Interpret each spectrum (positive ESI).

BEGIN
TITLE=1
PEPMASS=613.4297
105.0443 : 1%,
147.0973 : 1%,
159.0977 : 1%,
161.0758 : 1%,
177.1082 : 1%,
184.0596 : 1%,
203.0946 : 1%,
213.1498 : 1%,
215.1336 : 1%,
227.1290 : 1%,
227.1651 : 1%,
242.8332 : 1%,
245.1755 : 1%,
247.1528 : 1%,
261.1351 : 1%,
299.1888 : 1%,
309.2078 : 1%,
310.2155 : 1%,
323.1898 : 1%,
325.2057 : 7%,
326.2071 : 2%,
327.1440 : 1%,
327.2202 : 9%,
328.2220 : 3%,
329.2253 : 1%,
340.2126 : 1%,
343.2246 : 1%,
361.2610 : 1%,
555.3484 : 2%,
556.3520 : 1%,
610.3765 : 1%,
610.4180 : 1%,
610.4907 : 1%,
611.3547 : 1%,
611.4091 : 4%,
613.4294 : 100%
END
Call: Fragments with one fitting formula: 105.0443 C6H5N2+. Observed at 469 s.

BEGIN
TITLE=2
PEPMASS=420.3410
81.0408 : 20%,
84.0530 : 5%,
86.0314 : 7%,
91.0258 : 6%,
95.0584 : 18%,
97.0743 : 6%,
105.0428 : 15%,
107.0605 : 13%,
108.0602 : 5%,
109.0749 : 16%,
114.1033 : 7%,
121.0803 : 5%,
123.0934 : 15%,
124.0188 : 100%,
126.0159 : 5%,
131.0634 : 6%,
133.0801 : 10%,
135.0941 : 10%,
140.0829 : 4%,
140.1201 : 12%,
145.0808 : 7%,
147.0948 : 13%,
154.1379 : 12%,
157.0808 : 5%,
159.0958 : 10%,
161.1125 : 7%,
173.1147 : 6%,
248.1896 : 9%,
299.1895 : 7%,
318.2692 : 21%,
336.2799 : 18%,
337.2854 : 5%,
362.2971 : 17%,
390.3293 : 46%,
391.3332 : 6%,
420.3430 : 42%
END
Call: Losses from the precursor: CH2O to 390.3293. Fragments with one fitting formula: 107.0605 C6H7N2+. Observed at 473 s.

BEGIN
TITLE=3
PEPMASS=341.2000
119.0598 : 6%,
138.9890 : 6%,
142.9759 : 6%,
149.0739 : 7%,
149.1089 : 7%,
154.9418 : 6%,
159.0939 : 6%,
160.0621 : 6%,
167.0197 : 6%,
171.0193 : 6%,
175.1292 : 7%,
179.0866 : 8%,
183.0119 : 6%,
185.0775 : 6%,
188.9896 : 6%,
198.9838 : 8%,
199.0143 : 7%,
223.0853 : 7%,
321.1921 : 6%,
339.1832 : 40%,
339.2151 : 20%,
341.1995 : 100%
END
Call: Losses from the precursor: HF to 321.1921. Observed at 470 s.

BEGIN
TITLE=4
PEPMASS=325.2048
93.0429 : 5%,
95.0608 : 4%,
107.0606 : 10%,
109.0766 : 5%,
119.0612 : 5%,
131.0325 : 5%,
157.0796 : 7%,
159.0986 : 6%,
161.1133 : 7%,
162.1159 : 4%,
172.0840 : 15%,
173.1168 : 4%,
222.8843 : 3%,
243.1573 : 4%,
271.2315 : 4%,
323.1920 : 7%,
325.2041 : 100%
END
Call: Fragments with one fitting formula: 107.0606 C6H7N2+, 95.0608 C5H7N2+. Observed at 452 s.

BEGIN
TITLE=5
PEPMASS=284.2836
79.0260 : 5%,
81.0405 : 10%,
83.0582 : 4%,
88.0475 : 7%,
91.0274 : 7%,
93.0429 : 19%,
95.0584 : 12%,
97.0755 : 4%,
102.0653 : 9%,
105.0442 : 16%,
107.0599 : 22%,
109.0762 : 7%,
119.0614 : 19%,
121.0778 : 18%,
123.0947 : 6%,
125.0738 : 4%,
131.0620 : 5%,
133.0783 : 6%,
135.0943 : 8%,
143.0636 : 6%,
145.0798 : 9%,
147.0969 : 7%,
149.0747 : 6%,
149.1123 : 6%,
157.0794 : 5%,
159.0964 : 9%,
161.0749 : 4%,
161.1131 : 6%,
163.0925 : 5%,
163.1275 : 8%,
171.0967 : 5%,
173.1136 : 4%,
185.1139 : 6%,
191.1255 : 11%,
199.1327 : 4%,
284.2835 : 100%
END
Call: No confident match or formula. Observed at 470 s.

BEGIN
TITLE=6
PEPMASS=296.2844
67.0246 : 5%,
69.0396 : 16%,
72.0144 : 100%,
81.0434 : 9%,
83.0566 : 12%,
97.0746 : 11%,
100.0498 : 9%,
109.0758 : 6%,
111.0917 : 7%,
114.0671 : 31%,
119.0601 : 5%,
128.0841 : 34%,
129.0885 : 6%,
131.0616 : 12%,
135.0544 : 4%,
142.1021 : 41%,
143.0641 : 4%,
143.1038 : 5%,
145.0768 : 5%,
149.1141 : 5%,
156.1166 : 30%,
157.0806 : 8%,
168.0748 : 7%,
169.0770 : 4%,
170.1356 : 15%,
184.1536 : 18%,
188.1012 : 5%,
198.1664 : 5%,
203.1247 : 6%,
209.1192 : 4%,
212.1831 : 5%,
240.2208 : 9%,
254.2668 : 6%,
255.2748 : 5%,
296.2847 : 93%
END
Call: Unknown. Observed at 465 s.

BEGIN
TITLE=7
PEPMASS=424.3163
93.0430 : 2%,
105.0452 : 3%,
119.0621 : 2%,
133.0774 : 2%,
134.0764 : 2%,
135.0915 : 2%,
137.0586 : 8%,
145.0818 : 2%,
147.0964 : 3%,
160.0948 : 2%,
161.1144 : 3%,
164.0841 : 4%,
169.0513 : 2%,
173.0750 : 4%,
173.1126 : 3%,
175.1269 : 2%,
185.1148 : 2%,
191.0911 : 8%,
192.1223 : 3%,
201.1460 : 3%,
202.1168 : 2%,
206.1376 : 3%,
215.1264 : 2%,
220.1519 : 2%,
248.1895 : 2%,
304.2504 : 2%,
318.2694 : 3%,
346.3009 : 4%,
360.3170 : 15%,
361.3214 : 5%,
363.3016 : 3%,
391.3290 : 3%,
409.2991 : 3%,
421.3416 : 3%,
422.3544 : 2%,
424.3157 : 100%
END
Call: Fragments with one fitting formula: 169.0513 C9H5N4+, 135.0915 C8H11N2+, 105.0452 C6H5N2+. Observed at 473 s.

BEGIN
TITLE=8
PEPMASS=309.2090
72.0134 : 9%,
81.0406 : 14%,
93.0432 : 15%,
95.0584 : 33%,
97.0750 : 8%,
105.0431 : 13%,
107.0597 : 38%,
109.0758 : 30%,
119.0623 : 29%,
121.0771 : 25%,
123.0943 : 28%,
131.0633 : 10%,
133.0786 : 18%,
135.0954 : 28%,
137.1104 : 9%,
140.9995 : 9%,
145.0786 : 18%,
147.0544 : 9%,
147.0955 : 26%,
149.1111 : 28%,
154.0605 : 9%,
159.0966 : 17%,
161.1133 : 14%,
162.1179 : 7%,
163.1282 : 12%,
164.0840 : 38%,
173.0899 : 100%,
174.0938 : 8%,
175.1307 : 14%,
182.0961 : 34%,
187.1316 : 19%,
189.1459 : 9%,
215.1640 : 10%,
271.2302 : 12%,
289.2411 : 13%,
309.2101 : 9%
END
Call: Fragments with one fitting formula: 109.0758 C6H9N2+. Observed at 453 s.

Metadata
Organism: Lobophytum sp.
Instrument: maXis
Material: soft coral extract
Study: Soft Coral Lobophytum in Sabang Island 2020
Keywords: Soft Coral, Diterpene, Cembranoids
Repository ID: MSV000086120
